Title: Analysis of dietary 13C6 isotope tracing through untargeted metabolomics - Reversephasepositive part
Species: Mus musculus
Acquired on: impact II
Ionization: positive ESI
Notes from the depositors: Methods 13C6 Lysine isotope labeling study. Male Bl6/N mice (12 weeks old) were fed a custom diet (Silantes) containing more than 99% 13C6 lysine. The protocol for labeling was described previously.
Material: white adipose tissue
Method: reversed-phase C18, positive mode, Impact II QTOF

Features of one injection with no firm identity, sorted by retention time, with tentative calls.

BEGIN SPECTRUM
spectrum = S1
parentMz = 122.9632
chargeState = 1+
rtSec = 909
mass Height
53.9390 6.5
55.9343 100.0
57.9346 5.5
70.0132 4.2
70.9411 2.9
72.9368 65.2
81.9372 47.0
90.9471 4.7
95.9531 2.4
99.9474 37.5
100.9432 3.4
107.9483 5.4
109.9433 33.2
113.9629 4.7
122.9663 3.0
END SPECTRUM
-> Reads as inorganic or metal-containing ion. Confidence 0.80.

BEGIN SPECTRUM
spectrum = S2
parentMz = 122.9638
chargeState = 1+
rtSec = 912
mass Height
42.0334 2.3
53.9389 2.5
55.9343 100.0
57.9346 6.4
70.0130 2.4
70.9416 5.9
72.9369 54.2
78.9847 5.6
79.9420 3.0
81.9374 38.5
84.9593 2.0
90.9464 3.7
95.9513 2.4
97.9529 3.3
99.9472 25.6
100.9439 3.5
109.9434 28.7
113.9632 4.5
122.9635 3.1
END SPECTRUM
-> Reads as inorganic or metal-containing ion. Confidence 0.80.

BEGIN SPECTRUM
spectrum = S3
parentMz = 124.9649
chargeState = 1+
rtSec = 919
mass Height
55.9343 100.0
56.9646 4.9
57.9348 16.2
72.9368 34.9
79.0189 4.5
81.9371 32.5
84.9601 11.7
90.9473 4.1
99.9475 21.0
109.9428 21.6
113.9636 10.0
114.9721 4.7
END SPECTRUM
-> Reads as inorganic or metal-containing ion. Confidence 0.80.

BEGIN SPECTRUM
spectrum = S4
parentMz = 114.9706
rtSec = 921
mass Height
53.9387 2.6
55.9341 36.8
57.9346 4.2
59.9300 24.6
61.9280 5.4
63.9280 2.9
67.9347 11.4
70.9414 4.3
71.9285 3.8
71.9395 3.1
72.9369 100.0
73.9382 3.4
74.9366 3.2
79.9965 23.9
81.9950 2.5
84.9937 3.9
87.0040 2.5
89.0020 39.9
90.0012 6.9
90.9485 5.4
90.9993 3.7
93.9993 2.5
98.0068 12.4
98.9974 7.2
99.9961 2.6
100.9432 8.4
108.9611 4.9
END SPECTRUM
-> Reads as inorganic or metal-containing ion. Confidence 0.80.

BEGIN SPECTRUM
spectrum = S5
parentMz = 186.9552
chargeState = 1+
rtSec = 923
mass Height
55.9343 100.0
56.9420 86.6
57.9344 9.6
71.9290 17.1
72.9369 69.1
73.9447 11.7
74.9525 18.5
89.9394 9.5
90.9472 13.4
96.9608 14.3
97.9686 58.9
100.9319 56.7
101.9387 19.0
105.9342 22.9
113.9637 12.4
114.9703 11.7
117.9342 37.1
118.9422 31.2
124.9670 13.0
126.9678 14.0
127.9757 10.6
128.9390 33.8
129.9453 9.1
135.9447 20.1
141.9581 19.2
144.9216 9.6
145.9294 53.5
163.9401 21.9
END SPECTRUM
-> Reads as inorganic or metal-containing ion. Confidence 0.80.

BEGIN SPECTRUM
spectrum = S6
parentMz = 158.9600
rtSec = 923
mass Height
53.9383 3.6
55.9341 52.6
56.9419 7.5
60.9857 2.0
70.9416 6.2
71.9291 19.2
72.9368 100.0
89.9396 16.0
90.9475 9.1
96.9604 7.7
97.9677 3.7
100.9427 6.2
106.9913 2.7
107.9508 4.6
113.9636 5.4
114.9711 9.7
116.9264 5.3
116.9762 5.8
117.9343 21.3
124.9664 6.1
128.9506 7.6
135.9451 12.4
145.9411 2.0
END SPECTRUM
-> Reads as inorganic or metal-containing ion. Confidence 0.80.

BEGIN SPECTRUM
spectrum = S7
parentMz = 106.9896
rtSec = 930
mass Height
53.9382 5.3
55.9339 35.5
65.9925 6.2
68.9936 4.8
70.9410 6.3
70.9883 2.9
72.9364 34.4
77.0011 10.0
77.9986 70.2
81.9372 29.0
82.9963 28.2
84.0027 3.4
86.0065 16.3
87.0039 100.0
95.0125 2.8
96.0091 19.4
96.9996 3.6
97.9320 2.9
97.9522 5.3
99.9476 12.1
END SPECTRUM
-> Reads as inorganic or metal-containing ion. A better scan would help confirm this. Confidence 0.62.

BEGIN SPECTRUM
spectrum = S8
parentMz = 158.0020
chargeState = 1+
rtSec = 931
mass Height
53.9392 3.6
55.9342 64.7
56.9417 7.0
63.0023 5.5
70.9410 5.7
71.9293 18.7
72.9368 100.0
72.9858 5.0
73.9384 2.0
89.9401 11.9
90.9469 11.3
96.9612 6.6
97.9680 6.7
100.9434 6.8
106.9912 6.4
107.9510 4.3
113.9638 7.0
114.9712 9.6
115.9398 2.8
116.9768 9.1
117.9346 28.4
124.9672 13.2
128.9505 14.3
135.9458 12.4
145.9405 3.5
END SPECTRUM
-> Reads as inorganic or metal-containing ion. Confidence 0.80.

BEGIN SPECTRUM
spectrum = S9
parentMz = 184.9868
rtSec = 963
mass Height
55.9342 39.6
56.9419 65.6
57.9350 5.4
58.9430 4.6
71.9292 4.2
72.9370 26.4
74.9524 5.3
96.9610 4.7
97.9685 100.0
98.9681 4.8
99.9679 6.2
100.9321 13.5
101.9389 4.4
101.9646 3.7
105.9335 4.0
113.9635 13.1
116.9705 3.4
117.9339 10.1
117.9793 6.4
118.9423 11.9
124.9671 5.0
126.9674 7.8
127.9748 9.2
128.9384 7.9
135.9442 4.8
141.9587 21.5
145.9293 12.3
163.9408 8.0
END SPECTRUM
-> Reads as inorganic or metal-containing ion. Confidence 0.80.

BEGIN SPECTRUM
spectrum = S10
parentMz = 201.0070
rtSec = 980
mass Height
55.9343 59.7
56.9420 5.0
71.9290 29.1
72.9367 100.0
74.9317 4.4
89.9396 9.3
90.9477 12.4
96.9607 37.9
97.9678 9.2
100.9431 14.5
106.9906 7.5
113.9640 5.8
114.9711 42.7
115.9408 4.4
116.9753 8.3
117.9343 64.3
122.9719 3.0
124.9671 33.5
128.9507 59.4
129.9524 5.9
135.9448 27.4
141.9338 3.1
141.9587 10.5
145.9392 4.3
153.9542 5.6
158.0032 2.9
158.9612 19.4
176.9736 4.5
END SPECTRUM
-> Reads as inorganic or metal-containing ion. Confidence 0.80.

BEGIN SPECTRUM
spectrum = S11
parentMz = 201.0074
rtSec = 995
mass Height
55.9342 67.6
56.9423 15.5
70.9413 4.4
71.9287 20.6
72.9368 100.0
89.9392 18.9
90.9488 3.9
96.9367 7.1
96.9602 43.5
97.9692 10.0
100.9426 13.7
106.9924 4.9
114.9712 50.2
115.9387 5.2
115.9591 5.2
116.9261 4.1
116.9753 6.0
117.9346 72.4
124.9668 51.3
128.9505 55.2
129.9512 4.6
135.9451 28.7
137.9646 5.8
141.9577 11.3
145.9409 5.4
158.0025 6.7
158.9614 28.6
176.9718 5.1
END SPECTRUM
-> Reads as inorganic or metal-containing ion. Confidence 0.80.

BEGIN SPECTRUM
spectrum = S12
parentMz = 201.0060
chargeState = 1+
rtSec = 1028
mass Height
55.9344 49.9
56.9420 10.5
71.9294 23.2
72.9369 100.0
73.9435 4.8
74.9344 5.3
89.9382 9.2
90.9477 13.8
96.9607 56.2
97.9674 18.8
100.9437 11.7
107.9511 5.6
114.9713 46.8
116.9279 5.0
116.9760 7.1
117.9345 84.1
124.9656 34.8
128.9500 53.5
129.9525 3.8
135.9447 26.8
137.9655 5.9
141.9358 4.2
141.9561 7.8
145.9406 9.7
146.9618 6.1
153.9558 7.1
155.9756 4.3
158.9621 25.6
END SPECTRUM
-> Reads as inorganic or metal-containing ion. Confidence 0.80.

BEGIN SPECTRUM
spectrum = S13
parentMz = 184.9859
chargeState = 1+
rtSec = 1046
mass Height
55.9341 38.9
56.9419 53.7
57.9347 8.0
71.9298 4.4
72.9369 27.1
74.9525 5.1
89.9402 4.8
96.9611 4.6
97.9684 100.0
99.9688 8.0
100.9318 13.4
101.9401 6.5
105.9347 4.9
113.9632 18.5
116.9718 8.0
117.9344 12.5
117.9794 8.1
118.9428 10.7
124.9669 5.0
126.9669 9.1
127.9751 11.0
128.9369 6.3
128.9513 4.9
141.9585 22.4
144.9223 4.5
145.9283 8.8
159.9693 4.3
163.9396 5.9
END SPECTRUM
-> Reads as inorganic or metal-containing ion. Confidence 0.80.
